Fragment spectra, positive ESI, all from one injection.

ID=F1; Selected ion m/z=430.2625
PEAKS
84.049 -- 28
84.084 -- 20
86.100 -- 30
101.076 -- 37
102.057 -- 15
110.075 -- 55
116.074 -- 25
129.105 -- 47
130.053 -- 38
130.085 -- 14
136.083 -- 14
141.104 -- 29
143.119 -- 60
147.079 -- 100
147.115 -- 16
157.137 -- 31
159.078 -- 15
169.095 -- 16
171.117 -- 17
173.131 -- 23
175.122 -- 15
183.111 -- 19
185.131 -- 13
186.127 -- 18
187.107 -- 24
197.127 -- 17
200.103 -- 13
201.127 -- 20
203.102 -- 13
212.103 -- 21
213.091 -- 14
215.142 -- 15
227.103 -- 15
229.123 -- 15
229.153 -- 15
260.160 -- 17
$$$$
Low-mass fragments fit 171.117 C13H15+. No formula scored well. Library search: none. RT 158 s.

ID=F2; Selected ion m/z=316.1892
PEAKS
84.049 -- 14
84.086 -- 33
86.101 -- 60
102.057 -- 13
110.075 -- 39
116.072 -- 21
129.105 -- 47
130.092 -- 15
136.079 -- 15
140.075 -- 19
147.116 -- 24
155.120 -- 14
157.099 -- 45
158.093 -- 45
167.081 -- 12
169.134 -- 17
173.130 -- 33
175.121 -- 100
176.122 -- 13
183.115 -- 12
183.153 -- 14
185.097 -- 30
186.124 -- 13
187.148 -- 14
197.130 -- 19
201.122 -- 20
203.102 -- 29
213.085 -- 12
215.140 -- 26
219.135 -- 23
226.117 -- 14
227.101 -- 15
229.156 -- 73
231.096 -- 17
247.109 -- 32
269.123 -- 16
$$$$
Ion formula probably C19H26NO3+. The call may need more than this one scan. Much of the strong signal is not assigned to this ion. RT 158 s.

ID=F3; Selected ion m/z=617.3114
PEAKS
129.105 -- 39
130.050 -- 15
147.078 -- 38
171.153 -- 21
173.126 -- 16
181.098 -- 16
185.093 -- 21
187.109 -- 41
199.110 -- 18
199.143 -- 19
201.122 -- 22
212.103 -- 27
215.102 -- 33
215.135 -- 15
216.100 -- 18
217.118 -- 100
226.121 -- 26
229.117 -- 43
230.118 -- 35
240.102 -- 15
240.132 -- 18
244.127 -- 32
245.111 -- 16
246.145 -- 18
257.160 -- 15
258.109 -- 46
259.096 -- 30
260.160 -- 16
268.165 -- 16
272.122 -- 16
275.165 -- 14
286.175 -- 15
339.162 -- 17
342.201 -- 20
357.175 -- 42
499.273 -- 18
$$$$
Likely formula C26H44N6O11 ([M+H]+, ion C26H45N6O11+). This scan alone may not settle the call. Estimated probability 0.83. RT 166 s.
Peaks:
- 130.050 = C5H8NO3+
- 147.078 = C5H11N2O3+
- 181.098 = C9H13N2O2+
- 185.093 = C8H13N2O3+
- 187.109 = C8H15N2O3+
- 212.103 = C9H14N3O3+
- 215.102 = C7H13N5O3+•
- 217.118 = C9H17N2O4+
- 226.121 = C12H18O4+•
- 229.117 = C8H15N5O3+•
- 230.118 = C14H16NO2+
- 240.102 = C15H14NO2+
- 244.127 = C5H18N5O6+
- 245.111 = C5H17N4O7+
- 246.145 = C10H20N3O4+
- 258.109 = C10H16N3O5+
- 272.122 = C6H18N5O7+
- 275.165 = C17H23O3+
- 286.175 = C11H22N6O3+•
- 357.175 = C10H25N6O8+
- 499.273 = C18H39N6O10+

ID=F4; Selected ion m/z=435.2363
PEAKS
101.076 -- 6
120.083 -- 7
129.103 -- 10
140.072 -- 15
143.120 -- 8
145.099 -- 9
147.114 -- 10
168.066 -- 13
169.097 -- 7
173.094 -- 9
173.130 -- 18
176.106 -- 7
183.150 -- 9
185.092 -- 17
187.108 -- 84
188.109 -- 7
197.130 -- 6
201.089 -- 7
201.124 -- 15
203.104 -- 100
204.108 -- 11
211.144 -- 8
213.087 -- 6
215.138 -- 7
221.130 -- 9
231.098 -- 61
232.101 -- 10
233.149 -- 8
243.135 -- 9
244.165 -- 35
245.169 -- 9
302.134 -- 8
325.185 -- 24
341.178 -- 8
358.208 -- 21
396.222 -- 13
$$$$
Low-mass fragments fit 147.114 C6H15N2O2+, 129.103 C6H13N2O+. No formula scored well. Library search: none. RT 162 s.

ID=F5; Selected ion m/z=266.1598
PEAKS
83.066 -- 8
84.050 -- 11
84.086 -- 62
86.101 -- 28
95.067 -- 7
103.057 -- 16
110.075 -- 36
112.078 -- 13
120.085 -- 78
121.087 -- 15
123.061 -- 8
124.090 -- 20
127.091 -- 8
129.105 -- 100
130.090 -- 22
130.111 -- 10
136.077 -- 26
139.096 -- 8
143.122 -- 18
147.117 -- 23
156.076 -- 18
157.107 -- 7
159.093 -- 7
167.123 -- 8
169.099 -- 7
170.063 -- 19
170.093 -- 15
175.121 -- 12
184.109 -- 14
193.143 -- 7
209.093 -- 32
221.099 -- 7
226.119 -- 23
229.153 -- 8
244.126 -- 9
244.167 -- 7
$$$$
Low-mass fragments fit 136.077 C8H10NO+. Often a marker: 136.077 (tyrosine immonium); isomers are possible. No formula scored well. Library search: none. RT 160 s.

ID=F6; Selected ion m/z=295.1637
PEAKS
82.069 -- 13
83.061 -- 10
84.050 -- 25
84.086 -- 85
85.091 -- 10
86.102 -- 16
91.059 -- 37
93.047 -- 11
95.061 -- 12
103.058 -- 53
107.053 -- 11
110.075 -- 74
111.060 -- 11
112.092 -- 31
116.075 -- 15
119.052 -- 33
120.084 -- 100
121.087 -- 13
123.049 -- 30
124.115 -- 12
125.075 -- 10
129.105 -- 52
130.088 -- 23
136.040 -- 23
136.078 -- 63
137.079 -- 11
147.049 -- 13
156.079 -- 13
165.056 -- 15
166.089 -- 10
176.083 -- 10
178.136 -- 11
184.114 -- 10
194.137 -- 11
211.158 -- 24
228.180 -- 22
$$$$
Ion formula probably C15H23N2O4+. Much of the strong signal is not assigned to this ion. RT 160 s.

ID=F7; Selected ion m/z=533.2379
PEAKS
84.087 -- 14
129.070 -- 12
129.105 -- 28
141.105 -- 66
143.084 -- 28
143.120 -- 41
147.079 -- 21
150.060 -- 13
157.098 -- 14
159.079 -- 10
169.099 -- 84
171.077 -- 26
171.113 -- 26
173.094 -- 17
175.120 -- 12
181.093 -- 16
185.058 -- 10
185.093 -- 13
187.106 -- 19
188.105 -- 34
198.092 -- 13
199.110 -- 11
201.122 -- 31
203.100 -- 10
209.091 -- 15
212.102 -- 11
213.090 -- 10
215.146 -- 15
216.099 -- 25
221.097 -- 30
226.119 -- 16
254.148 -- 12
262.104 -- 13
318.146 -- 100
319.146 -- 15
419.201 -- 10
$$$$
Low-mass fragments fit 171.077 C7H11N2O3+, 129.070 C10H9+. No formula scored well. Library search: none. RT 162 s.

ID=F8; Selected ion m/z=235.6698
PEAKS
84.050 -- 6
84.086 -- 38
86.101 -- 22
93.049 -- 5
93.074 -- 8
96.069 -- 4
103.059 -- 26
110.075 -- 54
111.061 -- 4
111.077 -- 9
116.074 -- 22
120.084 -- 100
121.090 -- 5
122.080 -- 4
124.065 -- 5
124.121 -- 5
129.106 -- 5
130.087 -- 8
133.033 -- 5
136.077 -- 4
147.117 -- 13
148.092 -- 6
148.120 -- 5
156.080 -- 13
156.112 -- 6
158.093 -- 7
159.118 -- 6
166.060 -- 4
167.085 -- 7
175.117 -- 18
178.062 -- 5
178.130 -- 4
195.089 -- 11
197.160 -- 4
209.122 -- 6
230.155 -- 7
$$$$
No formula scored well. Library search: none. RT 161 s.

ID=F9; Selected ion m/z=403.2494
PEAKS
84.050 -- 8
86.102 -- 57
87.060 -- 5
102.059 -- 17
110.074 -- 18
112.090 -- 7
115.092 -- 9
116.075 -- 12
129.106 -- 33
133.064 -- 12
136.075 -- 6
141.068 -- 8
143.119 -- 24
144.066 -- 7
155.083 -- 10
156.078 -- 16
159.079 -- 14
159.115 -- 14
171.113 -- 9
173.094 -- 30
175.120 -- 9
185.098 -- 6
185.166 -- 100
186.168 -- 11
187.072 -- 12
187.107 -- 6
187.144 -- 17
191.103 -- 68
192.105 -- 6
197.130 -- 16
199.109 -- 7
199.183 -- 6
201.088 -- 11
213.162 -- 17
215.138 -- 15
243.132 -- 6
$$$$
Low-mass fragments fit 144.066 C6H10NO3+, 143.119 C7H15N2O+. No formula scored well. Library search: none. RT 157 s.

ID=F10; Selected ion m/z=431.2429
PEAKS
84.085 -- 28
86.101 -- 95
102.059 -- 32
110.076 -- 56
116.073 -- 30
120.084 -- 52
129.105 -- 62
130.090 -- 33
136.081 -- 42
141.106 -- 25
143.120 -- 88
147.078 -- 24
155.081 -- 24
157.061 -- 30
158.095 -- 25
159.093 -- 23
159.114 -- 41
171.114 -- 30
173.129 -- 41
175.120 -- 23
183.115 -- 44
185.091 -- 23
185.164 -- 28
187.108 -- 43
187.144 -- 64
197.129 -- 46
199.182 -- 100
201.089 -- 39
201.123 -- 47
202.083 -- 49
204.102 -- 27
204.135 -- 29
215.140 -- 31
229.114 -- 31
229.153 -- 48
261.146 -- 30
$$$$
Low-mass fragments fit 159.114 C7H15N2O2+, 157.061 C6H9N2O3+. No formula scored well. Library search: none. RT 166 s.

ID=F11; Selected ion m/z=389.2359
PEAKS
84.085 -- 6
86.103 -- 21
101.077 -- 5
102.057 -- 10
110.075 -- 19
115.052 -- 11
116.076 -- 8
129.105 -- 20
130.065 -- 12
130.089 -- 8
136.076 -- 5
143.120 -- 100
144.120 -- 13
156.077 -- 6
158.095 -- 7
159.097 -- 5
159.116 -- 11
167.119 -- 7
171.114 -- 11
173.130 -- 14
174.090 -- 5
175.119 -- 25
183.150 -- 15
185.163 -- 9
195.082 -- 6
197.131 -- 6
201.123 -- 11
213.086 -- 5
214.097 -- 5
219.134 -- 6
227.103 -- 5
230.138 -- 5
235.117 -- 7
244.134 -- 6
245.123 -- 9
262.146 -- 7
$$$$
Low-mass fragments fit 171.114 C8H15N2O2+, 167.119 C9H15N2O+, 156.077 C6H10N3O2+, 136.076 C8H10NO+, 130.065 C9H8N+. No formula scored well. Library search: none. RT 163 s.

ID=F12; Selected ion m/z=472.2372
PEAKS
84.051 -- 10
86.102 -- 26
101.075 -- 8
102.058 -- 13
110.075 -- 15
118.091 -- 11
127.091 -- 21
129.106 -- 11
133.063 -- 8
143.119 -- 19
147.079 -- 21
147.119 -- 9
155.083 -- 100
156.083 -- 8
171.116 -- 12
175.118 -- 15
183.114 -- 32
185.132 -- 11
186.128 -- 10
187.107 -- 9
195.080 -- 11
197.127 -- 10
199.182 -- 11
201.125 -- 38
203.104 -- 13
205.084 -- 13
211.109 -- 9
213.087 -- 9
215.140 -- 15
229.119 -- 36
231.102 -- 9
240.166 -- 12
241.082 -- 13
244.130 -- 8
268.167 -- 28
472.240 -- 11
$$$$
Low-mass fragments fit 143.119 C7H15N2O+. No formula scored well. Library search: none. RT 157 s.

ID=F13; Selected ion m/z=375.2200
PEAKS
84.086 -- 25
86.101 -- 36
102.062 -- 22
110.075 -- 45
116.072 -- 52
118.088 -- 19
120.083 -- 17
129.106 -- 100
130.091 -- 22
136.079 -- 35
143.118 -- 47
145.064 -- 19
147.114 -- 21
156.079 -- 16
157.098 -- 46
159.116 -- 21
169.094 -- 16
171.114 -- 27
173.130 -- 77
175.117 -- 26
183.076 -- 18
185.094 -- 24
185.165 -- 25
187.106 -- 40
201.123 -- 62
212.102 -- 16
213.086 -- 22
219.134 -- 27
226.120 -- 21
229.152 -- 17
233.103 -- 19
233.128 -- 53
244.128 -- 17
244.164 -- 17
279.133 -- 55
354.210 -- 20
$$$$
Low-mass fragments fit 157.098 C7H13N2O2+. No formula scored well. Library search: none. RT 161 s.

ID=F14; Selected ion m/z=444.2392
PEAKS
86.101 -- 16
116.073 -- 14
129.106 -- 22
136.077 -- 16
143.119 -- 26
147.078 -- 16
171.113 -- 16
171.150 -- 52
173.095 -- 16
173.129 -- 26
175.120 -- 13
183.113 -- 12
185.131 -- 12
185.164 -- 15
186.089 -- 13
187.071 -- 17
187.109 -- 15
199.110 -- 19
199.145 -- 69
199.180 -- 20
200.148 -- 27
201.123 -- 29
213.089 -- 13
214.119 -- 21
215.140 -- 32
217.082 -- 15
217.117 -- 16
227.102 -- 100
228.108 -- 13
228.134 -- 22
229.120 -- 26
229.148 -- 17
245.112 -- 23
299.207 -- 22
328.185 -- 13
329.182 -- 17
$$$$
Low-mass fragments fit 173.129 C8H17N2O2+, 171.150 C9H19N2O+, 143.119 C7H15N2O+. No formula scored well. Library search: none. RT 162 s.

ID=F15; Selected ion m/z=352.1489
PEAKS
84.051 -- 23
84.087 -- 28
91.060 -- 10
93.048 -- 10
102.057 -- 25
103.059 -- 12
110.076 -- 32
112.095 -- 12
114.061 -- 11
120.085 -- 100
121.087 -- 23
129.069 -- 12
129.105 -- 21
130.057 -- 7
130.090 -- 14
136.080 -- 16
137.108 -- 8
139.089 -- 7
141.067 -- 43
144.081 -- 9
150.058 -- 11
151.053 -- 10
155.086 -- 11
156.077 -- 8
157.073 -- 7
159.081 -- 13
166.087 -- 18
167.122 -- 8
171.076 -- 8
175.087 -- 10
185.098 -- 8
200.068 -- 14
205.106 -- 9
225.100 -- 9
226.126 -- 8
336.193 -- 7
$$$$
Likely formula C16H21N3O6 ([M+H]+, ion C16H22N3O6+). Much of the strong signal is not assigned to this ion. RT 162 s.

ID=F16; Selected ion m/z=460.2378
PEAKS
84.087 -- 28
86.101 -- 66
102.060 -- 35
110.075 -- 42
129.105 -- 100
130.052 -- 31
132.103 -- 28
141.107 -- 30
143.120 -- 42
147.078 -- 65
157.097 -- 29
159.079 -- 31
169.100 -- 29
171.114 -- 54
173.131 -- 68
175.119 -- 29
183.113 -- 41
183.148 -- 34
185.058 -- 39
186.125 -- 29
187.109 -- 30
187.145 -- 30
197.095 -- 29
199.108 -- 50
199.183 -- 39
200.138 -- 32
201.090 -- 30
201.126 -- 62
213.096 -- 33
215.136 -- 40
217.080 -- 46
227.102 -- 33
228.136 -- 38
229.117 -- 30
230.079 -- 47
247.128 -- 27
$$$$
Likely formula C19H33N5O8 ([M+H]+, ion C19H34N5O8+). This scan alone may not settle the call. Estimated probability 0.70. RT 161 s.
Chance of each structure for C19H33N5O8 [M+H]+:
- 0.14 CC(C)CC(NC(=O)C(CC(=O)O)NC(=O)C(CC(N)=O)NC(=O)C(N)C(C)C)C(=O)O
- 0.03 CCC(C)C(NC(=O)C(CC(=O)O)NC(=O)C(CC(N)=O)NC(=O)C(N)C(C)C)C(=O)O (in silico)
- 0.83 none of these
Peaks:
- 130.052 = C8H6N2+•
- 132.103 = C6H14NO2+
- 147.078 = C5H11N2O3+
- 157.097 = C7H13N2O2+
- 171.114 = C8H15N2O2+
- 175.119 = C6H15N4O2+
- 183.113 = C9H15N2O2+
- 185.058 = C10H7N3O+•
- 186.125 = C8H16N3O2+
- 187.109 = C8H15N2O3+
- 187.145 = C9H19N2O2+
- 197.095 = C12H11N3+•
- 199.108 = C9H15N2O3+
- 201.090 = C11H11N3O+•
- 201.126 = C12H15N3+•
- 227.102 = C8H13N5O3+•
- 229.117 = C8H15N5O3+•
- 230.079 = C8H12N3O5+

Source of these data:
Sample origin: Mus musculus
Mass spectrometer: maXis 4G
This injection: treatment: taurocholic acid gavage; extract: methanol-water (7:3); material: duodenum
Dataset: Bile acids gavage experiment
MassIVE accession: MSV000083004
